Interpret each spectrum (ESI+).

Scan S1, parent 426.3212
large: 355.2630 [C24H35O2+ loss of H9NO3] 356.2663 | medium: 145.1006 147.1153 155.0836 159.1172 169.1010 [C13H13+] 171.1171 [C13H15+] 205.1236 213.1610 217.1194 273.1874 315.1962 373.2750
-> Likely cholic acid, CC(CCC(=O)O)C1CCC2C3C(O)CC4CC(O)CCC4(C)C3CC(O)C12C or a close isomer (C24H40O5, [M+NH4]+). Class: Steroids and steroid derivatives. Confidence 0.78. RT 37 s.
Candidates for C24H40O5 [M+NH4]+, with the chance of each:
  cholic acid, CC(CCC(=O)O)C1CCC2C3C(O)CC4CC(O)CCC4(C)C3CC(O)C12C, p=0.26
  1beta,3alpha,7alpha-Trihydroxy-5beta-cholan-24-oic Acid, CC(CCC(=O)O)C1CCC2C3C(O)CC4CC(O)CC(O)C4(C)C3CCC12C, p=0.06
  avicholic acid, CC(CCC(=O)O)C1C(O)CC2C3C(O)CC4CC(O)CCC4(C)C3CCC21C, p=0.04
  other, p=0.64

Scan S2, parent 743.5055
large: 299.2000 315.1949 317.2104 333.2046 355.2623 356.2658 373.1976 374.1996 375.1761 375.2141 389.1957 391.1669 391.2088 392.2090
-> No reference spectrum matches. Candidate ion formulas, none certain: C42H72NaO9+ (97% of fragment height). RT 44 s.

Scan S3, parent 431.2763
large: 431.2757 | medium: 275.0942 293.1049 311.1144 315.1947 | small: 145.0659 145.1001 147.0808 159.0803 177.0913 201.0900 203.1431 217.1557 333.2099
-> Tentative composition C24H40NaO5+. This ion alone may not settle the call. RT 55 s.

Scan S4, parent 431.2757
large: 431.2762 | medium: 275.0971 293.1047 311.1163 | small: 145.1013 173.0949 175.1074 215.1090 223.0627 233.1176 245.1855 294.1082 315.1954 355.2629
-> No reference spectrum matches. Formula: undetermined. RT 58 s.

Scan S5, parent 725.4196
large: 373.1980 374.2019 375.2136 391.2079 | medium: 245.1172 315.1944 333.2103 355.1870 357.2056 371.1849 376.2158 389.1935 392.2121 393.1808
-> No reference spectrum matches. Candidate ion formulas, none certain: C41H61N2O7S+ (100% of fragment height). RT 73 s.

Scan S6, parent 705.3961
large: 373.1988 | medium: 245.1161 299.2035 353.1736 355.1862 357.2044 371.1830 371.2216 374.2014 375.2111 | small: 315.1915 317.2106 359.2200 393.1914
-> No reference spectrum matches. Candidate ion formulas, none certain: C37H57N2O11+ (93% of fragment height). RT 93 s.

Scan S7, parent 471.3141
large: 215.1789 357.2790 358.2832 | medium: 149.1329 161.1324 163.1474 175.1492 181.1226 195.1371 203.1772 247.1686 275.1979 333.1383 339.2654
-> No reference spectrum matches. Formula: undetermined. Small ions: 163.1474 C12H19+. RT 106 s.

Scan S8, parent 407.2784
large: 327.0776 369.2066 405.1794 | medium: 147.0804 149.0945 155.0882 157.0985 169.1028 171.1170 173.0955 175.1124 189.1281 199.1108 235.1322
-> Tentative composition C24H39O5+. Much of the strong signal is not assigned to this ion. RT 125 s.

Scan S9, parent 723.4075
large: 355.1872 [C20H28NaO4+] 359.2186 [C20H32NaO4+] 371.2200 [C23H31O4+] 372.2241 373.1991 [C22H29O5+] 374.2003 | medium: 243.1343 [C14H20NaO2+] 259.0930 [C13H16NaO4+] 339.1931 357.2058 [C22H29O4+] 375.2091 [C29H27+] 389.1712 [C23H26NaO4+] 389.2283 [C21H34NaO5+] 391.2035
-> Tentative composition C40H60NaO10+. Confidence 0.67. RT 125 s.

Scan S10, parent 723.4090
large: 355.1877 371.2193 372.2238 373.1968 [C20H30NaO5+] | medium: 259.0938 [C13H16NaO4+] 339.1864 353.1860 [C24H26NaO+] 357.2024 [C20H30NaO4+] 359.2180 [C20H32NaO4+] 374.2010 375.2115 [C20H32NaO5+] 387.2123 [C21H32NaO5+] 389.2242 391.1630
-> Tentative composition C40H60NaO10+. Confidence 0.67. RT 128 s.

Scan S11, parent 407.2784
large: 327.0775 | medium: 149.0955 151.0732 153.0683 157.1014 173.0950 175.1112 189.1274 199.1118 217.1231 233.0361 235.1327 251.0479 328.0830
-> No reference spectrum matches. Formula: undetermined. Small ions: 149.0955 C10H13O+. RT 130 s.

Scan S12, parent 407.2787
large: 145.1013 147.0796 [C10H11O+] 149.0602 [C9H9O2+] 155.0843 [C12H11+] 157.1007 159.0798 [C11H11O+] 161.0952 [C11H13O+] 171.1164 [C13H15+] 173.0949 [C12H13O+] 175.1106 [C12H15O+] 187.1117 [C13H15O+] 191.1068 [C12H15O2+] 199.1127 215.1055 [C14H15O2+]
-> Likely formula C24H38O5 ([M+H]+, ion C24H39O5+). Confidence 0.72. RT 153 s.

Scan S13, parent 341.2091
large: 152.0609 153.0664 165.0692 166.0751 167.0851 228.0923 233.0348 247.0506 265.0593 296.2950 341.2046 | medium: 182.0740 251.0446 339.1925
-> Tentative composition C20H30NaO3+. RT 159 s.

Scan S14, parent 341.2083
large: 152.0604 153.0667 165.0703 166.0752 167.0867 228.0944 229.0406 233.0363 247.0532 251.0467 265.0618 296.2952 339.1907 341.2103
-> The ion is C20H30NaO3+. This ion alone may not settle the call. RT 162 s.

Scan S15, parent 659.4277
large: 339.1934 341.2084 342.2116 | medium: 321.2404 [C20H33O3+] 340.1952 | small: 343.2183
-> Tentative composition C40H60NaO6+. Confidence 0.85. RT 163 s.

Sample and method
Instrument: maXis
Study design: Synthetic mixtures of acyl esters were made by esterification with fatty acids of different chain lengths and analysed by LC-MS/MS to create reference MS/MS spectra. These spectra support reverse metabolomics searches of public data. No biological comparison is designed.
Preparation in this study: Chemically synthesized acyl ester mixtures; LC-MS/MS on Bruker maXis HD Q-ToF, Kinetex polar C18 column, water/acetonitrile with 0.1% formic acid gradient, positive mode.
Run details: run type: standard; method: LC-MS/MS, maXis Q-ToF, positive mode; material: synthetic acyl ester mixture with fatty acid C20:4
Title: Synthetic mixtures of acyl esters
